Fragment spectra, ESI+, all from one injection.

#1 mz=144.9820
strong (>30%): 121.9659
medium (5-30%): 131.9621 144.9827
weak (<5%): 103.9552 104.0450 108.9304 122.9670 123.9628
Likely inorganic or metal-containing ion. Observed at 10.1 min.

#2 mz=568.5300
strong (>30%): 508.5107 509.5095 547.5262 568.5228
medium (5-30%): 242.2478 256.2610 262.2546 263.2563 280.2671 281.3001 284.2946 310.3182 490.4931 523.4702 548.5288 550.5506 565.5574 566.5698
Ion formula C35H70NO4+; adduct and structure open. Observed at 10.1 min.

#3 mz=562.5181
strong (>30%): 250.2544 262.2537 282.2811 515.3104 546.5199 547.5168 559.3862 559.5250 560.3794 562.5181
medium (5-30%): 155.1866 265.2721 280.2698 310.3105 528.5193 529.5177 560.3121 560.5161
Best ion formula, uncertain: C36H68NO3+. Observed at 10.1 min.

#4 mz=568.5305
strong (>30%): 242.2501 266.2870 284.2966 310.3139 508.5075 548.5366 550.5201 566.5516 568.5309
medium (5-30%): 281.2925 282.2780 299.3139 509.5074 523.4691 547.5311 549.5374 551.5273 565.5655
Ion formula C35H70NO4+; adduct and structure open. Observed at 10.1 min.

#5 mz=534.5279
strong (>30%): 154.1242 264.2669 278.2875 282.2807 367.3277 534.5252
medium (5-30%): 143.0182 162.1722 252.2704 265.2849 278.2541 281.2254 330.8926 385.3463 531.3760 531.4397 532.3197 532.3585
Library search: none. No confident formula. Observed at 10.1 min.

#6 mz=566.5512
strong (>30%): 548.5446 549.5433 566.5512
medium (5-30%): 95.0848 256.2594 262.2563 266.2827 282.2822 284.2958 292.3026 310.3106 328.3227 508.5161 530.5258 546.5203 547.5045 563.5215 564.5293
Ion formula C36H72NO3+; adduct and structure open. Observed at 10.2 min.

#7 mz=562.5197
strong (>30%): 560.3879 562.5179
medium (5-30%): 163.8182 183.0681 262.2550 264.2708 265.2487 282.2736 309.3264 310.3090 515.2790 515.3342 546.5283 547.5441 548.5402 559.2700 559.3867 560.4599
Best ion formula, uncertain: C36H68NO3+. A better scan would help confirm this. Observed at 10.2 min.

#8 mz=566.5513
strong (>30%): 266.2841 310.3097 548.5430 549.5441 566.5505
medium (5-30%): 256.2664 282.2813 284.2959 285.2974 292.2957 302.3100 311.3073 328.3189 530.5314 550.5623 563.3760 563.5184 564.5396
Ion formula C36H72NO3+; adduct and structure open. A better scan would help confirm this. Observed at 10.2 min.

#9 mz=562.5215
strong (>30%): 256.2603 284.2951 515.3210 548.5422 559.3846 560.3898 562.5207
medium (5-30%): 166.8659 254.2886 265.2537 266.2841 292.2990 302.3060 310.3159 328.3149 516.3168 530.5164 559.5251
Best ion formula, uncertain: C36H68NO3+. A better scan would help confirm this. Observed at 10.2 min.

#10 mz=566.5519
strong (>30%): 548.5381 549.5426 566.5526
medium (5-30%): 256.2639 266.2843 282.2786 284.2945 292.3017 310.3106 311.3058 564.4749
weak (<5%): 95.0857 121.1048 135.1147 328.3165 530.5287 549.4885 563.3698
Ion formula C36H72NO3+; adduct and structure open. Observed at 10.2 min.

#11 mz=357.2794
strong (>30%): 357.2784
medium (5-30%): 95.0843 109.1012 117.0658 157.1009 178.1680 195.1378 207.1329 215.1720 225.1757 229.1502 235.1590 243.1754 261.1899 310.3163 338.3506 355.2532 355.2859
Ion formula C24H37O2+; adduct and structure open. A better scan would help confirm this. Observed at 10.2 min.

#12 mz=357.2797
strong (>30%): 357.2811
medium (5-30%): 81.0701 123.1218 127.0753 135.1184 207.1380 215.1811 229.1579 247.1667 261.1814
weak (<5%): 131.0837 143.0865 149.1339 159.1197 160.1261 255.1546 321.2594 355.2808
Ion formula C24H37O2+; adduct and structure open. A better scan would help confirm this. Observed at 10.2 min.

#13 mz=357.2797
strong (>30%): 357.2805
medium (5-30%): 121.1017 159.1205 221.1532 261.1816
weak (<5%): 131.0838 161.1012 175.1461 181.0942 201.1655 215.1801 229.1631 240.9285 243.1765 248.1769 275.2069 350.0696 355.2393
Best ion formula, uncertain: C24H37O2+. Observed at 10.2 min.

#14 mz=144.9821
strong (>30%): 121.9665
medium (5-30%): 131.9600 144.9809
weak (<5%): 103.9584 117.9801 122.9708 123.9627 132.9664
Likely inorganic or metal-containing ion. Observed at 10.3 min.

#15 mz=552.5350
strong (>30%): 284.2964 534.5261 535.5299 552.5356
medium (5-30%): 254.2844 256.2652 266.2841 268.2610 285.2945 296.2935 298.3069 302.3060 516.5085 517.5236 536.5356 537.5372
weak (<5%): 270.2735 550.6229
Ion formula C35H70NO3+; adduct and structure open. A better scan would help confirm this. Observed at 10.3 min.

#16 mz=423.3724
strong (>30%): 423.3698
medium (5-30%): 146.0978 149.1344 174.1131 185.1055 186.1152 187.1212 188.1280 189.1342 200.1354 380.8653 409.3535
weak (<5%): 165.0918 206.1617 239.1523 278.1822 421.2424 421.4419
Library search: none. No confident formula. Low-mass fragments fit 174.1131 C8H16NO3+, 165.0918 C10H13O2+. Observed at 10.3 min.

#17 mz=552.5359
strong (>30%): 534.5251 [C35H68NO2+ loss of H2O] 552.5352 [precursor]
medium (5-30%): 266.2832 268.2624 284.2952 [C18H38NO+] 285.2974 296.2942 [C19H38NO+] 302.3054 [C18H40NO2+] 535.5255 536.5391
weak (<5%): 254.2858 256.2617 269.2691 270.2745 278.2938 297.3002 516.5167 518.5383
A weak lead: Cer 35:1;O2, C35H69NO3, [M+H]+. Observed at 10.3 min.

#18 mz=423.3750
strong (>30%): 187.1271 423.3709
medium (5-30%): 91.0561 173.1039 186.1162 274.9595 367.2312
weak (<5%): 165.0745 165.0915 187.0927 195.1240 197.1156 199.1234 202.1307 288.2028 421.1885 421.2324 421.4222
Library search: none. No confident formula. Low-mass fragments fit 173.1039 C6H13N4O2+, 165.0915 C10H13O2+. Observed at 10.3 min.

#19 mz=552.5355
strong (>30%): 284.2935 534.5244 [C35H68NO2+ loss of H2O] 535.5281 552.5333 [precursor]
medium (5-30%): 254.2842 [C17H36N+] 266.2846 [C18H36N+] 268.2637 [C17H34NO+] 285.3003 296.2965 302.3033 516.5140 [C35H66NO+ loss of 2 H2O] 536.5382
weak (<5%): 87.0471 95.0843 256.2630 [C16H34NO+] 267.2868 269.2637 278.2867
A weak lead: Cer 35:1;O2, C35H69NO3, [M+H]+. Observed at 10.3 min.

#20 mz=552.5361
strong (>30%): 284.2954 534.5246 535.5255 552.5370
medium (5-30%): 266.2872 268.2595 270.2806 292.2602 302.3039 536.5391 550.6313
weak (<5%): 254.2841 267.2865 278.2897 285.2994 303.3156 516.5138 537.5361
A weak lead: Cer 35:1;O2, C35H69NO3, [M+H]+. Observed at 10.3 min.

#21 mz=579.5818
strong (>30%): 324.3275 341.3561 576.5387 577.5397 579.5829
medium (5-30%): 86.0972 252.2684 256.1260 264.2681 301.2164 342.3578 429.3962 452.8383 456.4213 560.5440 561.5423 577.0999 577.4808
Best ion formula, uncertain: C37H75N2O2+. A better scan would help confirm this. Observed at 10.4 min.

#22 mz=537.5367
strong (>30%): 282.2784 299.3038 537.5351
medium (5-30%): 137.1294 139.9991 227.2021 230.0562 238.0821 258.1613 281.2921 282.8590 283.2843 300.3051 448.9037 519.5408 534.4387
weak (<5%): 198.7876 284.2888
Ion formula C34H69N2O2+; adduct and structure open. A better scan would help confirm this. Observed at 10.4 min.

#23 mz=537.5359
strong (>30%): 282.2803 [C18H36NO+] 537.5348 [precursor]
medium (5-30%): 281.2950 [C18H37N2+] 283.2818 299.3077
weak (<5%): 192.0317 223.0702 244.1763 271.2768 282.1010 284.2932 298.9738 300.3040 494.3689 534.4238 534.4912 534.7239 535.4917
Tentatively N-[2-(hexadecanoylamino)ethyl]hexadecanamide, CCCCCCCCCCCCCCCC(=O)NCCNC(=O)CCCCCCCCCCCCCCC or a related isomer (C34H68N2O2, [M+H]+). Class: Fatty Acyls. A better scan would help confirm this. Observed at 10.4 min.
Chance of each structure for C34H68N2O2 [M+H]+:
  0.63 N-[2-(hexadecanoylamino)ethyl]hexadecanamide, CCCCCCCCCCCCCCCC(=O)NCCNC(=O)CCCCCCCCCCCCCCC
  0.37 something else

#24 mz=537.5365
strong (>30%): 282.2795 [C18H36NO+] 537.5361 [precursor]
medium (5-30%): 281.2949 [C18H37N2+] 283.2835 299.3054 [C18H39N2O+]
weak (<5%): 254.2477 281.2574 284.2828 300.3050 310.3101 535.3233
Tentatively N-[2-(hexadecanoylamino)ethyl]hexadecanamide, CCCCCCCCCCCCCCCC(=O)NCCNC(=O)CCCCCCCCCCCCCCC or a related isomer (C34H68N2O2, [M+H]+). Class: Fatty Acyls. Observed at 10.4 min.
Chance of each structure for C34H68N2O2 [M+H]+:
  0.68 N-[2-(hexadecanoylamino)ethyl]hexadecanamide, CCCCCCCCCCCCCCCC(=O)NCCNC(=O)CCCCCCCCCCCCCCC
  0.32 something else

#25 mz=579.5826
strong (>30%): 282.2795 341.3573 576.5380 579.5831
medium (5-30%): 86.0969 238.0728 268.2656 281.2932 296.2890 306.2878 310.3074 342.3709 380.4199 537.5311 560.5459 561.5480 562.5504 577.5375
Best ion formula, uncertain: C37H75N2O2+. A better scan would help confirm this. Observed at 10.4 min.

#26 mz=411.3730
strong (>30%): 411.3735 [precursor]
medium (5-30%): 187.1222 [C12H15N2+] 188.1266 199.1200
weak (<5%): 97.0998 107.9666 151.0762 171.0918 [C11H11N2+] 172.0986 176.0585 185.1087 186.1151 [C12H14N2+•] 191.8464 199.1661 200.1282 213.1390 [C14H17N2+] 267.9682 372.9666
Best ion formula, uncertain: C28H47N2+. Observed at 10.5 min.

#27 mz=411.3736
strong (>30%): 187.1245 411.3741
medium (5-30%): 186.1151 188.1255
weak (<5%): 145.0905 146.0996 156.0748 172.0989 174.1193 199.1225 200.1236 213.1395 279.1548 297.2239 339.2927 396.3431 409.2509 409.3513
Best ion formula, uncertain: C28H47N2+. A better scan would help confirm this. Observed at 10.5 min.

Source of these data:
Sample origin: Homo sapiens
Acquired on: maXis impact HD
Study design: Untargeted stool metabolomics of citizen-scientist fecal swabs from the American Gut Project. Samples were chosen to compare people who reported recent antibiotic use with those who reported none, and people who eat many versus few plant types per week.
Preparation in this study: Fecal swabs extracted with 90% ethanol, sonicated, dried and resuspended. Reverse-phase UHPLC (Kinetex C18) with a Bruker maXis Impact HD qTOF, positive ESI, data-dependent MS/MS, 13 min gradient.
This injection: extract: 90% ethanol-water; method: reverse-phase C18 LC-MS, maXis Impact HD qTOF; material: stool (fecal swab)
Project: American Gut Phase 1 - Metabolomics
